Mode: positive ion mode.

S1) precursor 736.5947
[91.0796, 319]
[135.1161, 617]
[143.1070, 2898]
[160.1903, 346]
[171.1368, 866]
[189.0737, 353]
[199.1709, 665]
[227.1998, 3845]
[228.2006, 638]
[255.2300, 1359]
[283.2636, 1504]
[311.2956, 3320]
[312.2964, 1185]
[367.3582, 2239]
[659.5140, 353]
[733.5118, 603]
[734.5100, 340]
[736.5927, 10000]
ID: Fragments with one fitting formula: 143.1070 C8H15O2+, 135.1161 C10H15+. No confident formula. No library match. Retention 459 s.

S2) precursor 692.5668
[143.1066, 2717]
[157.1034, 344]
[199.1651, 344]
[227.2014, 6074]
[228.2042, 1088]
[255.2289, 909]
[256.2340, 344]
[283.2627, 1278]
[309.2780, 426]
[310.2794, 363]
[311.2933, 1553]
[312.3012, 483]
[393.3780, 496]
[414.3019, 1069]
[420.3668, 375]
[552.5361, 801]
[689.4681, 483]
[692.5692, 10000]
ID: Best ion formula, uncertain: C38H78NO9+. This ion alone may not settle the call. Retention 467 s.

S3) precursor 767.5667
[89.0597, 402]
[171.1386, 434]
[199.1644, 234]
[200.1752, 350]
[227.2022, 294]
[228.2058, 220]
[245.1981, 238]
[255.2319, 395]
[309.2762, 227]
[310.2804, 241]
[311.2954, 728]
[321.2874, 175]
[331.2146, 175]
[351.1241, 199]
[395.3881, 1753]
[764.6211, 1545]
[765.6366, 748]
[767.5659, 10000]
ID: Fragments with one fitting formula: 89.0597 C4H9O2+. Possible markers: 89.0597 (polyethylene glycol unit). No confident formula. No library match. Retention 492 s.

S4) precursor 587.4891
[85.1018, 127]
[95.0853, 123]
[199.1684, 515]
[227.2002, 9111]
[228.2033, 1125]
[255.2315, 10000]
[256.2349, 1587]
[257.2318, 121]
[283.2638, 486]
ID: Best ion formula, uncertain: C34H67O7+. Confidence 0.90. Retention 513 s.
Assigned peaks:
m/z 199.1684 C12H23O2+
m/z 227.2002 C14H27O2+
m/z 255.2315 C16H31O2+
m/z 283.2638 C18H35O2+

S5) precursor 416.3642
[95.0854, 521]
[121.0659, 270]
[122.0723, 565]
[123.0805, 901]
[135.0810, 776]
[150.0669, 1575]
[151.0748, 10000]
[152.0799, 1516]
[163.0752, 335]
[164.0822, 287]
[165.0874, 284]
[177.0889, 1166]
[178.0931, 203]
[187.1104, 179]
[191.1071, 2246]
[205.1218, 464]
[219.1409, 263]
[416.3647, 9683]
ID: Fragments with one fitting formula: 135.0810 C9H11O+, 123.0805 C8H11O+, 95.0854 C7H11+. No confident formula. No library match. Retention 528 s.

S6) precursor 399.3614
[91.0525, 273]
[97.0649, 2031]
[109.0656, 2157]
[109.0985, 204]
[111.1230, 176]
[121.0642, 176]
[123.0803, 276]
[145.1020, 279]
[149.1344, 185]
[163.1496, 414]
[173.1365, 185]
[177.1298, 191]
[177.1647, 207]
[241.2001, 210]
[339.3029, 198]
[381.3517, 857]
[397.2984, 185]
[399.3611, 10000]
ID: C28H47O+; most likely C28H46O as [M+H]+. No structure assigned. Likely class: Steroids and steroid derivatives. This scan alone may not settle the call. Confidence 0.78. Retention 538 s.
Assigned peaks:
m/z 97.0649 C6H9O+
m/z 121.0642 C8H9O+
m/z 123.0803 C8H11O+
m/z 339.3029 C25H39+ (C3H8O lost)
m/z 381.3517 C28H45+ (H2O lost)
m/z 399.3611 precursor
Candidates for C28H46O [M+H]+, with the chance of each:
0.19 CCC(C)CCCC(C)C1CCC2C3CCC4=CC(=O)CCC4(C)C3CCC12C
0.10 campest-4-en-3-one, CC(C)C(C)CCC(C)C1CCC2C3CCC4=CC(=O)CCC4(C)C3CCC12C
0.05 CC(C)CCCC(C)C1CCC2C3C(C)CC4=CC(=O)CCC4(C)C3CCC12C
0.04 CCC(CCCC(C)C)C1CCC2C3CCC4=CC(=O)CCC4(C)C3CCC12C
0.03 CCC(CCCC1CCC2C3CCC4=CC(=O)CCC4(C)C3CCC12C)C(C)C
0.59 other

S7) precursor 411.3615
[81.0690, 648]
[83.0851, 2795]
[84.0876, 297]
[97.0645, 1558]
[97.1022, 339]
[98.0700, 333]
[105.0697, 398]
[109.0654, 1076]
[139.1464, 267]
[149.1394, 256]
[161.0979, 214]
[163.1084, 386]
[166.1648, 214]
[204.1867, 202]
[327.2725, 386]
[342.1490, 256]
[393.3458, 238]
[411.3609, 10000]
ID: Best ion formula, uncertain: C29H47O+. This scan alone may not settle the call. Confidence 0.84. Retention 540 s.
Assigned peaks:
m/z 81.0690 C6H9+
m/z 83.0851 C6H11+
m/z 97.0645 C6H9O+
m/z 105.0697 C8H9+
m/z 109.0654 C7H9O+
m/z 411.3609 precursor
Candidates, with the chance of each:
0.07 4alpha-methyl-5alpha-ergosta-8,14,24(28)-trien-3beta-ol, C=C(CCC(C)C1CC=C2C3=C(CCC21C)C1(C)CCC(O)C(C)C1CC3)C(C)C as [M+H]+
0.05 CC(C)C(C)C=CCC(C)C1C=CC2C3CC=C4CC(O)CCC4(C)C3CCC12C as [M+H]+
0.04 Stigmasta-4,22-dien-3-one, CCC(C=CC(C)C1CCC2C3CCC4=CC(=O)CCC4(C)C3CCC12C)C(C)C as [M+H]+
0.04 CC(=CCC(C)C1CC1C)C1CCC2C3CC=C4CC(O)CCC4(C)C3CCC12C as [M+H]+
0.04 C=C(C)C(CC)CCC(C)C1CCC2C3CC=C4C(O)C(O)CCC4(C)C3CCC12C as [M+H-H2O]+
0.76 other

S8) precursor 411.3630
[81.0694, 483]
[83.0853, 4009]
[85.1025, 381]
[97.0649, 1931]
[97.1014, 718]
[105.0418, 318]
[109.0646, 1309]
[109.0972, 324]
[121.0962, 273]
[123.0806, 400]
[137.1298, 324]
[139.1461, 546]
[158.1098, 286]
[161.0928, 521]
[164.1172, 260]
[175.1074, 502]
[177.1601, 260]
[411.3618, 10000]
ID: Ion formula C29H47O+; adduct and structure open. This scan alone may not settle the call. Confidence 0.94. Retention 540 s.
Assigned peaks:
m/z 81.0694 C6H9+
m/z 83.0853 C6H11+
m/z 97.0649 C6H9O+
m/z 97.1014 C7H13+
m/z 109.0646 C7H9O+
m/z 123.0806 C8H11O+
m/z 411.3618 precursor
Candidates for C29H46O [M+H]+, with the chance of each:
0.11 CC(C)=C(C)CCC(C)C1CCC2C3C(C)CC4=CC(=O)CCC4(C)C3CCC12C
0.08 Stigmasta-4,22-dien-3-one, CCC(C=CC(C)C1CCC2C3CCC4=CC(=O)CCC4(C)C3CCC12C)C(C)C
0.07 C=C(CCC(C)C1CCC2C3CCC4=CC(=O)CCC4(C)C3CCC12C)C(C)(C)C
0.07 C=C(C)C(C)(C)CCC(C)C1CCC2C3CCC4=CC(=O)CCC4(C)C3CCC12C
0.05 Stigmasta-4,25-dien-3-one, C=C(C)C(CC)CCC(C)C1CCC2C3CCC4=CC(=O)CCC4(C)C3CCC12C
0.62 other

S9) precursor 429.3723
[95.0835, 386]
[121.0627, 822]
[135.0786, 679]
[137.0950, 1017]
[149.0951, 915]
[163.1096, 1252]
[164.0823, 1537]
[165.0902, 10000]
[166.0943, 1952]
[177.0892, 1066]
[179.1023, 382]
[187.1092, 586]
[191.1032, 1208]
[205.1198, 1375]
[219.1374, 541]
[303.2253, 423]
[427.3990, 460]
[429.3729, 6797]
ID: Ion formula C29H49O2+; adduct and structure open. This scan alone may not settle the call. Confidence 0.97. Retention 545 s.
Assigned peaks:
m/z 137.0950 C9H13O+
m/z 149.0951 C10H13O+
m/z 164.0823 C10H12O2+•
m/z 165.0902 C10H13O2+
m/z 177.0892 C11H13O2+
m/z 219.1374 C14H19O2+
m/z 429.3729 precursor

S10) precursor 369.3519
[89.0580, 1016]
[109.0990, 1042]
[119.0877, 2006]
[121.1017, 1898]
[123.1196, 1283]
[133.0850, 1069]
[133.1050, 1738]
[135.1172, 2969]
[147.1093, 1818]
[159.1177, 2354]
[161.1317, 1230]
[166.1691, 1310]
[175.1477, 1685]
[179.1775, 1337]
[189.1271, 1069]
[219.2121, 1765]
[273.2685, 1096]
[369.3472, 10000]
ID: Fragments with one fitting formula: 161.1317 C12H17+, 135.1172 C10H15+, 121.1017 C9H13+. No confident formula. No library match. Retention 548 s.

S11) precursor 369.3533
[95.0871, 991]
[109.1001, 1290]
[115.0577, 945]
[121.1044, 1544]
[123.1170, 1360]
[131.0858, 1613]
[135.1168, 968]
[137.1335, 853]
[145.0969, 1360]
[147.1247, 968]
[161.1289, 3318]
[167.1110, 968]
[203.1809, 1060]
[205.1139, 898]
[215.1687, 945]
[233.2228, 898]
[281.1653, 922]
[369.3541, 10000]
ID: Fragments with one fitting formula: 135.1168 C10H15+, 131.0858 C10H11+, 123.1170 C9H15+, 109.1001 C8H13+. No confident formula. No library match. Retention 551 s.

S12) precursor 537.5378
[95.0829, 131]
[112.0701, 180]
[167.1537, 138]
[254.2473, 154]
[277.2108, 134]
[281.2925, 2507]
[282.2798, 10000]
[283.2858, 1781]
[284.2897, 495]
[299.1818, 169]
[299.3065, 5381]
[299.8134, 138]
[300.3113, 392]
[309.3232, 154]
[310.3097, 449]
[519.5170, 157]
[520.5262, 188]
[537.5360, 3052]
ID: [M+H]+ of C34H68N2O2; a weak lead is N-[2-(hexadecanoylamino)ethyl]hexadecanamide, CCCCCCCCCCCCCCCC(=O)NCCNC(=O)CCCCCCCCCCCCCCC or something close to it. Likely class: Fatty Acyls. Confidence 0.67. Retention 567 s.
Assigned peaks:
m/z 281.2925 C18H37N2+
m/z 282.2798 C18H36NO+
m/z 299.3065 C18H39N2O+
m/z 310.3097 C20H40NO+
m/z 537.5360 precursor
Candidates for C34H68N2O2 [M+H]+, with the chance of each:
0.67 N-[2-(hexadecanoylamino)ethyl]hexadecanamide, CCCCCCCCCCCCCCCC(=O)NCCNC(=O)CCCCCCCCCCCCCCC
0.33 other

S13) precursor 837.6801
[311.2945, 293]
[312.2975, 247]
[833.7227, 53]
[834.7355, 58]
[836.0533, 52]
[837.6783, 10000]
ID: Best ion formula, uncertain: C48H94NaO9+. Retention 600 s.

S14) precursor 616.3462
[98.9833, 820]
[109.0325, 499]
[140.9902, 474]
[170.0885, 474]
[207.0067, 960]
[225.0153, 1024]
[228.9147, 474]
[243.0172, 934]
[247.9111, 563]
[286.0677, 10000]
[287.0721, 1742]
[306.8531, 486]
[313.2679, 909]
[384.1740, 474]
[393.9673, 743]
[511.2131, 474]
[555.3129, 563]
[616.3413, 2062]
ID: C27H55NO12P+; most likely C27H54NO12P as [M+H]+. No structure assigned. This scan alone may not settle the call. Confidence 0.74. Retention 605 s.
Assigned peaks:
m/z 98.9833 H4O4P+
m/z 225.0153 C6H10O7P+
m/z 286.0677 C8H17NO8P+
m/z 616.3413 precursor

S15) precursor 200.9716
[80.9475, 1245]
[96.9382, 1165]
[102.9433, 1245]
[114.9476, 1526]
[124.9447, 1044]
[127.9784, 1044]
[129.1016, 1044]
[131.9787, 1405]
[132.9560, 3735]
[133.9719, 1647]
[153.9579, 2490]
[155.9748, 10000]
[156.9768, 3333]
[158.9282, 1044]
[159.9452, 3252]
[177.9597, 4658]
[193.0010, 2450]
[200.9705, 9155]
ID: Likely inorganic or metal-containing ion. Confidence 0.80. Retention 610 s.

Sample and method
Organism or sample type: Homo sapiens
Acquired on: maXis
Material: feces (swab extract)
Extract: 90% ethanol
Study: AMG 500 09202016
Accession: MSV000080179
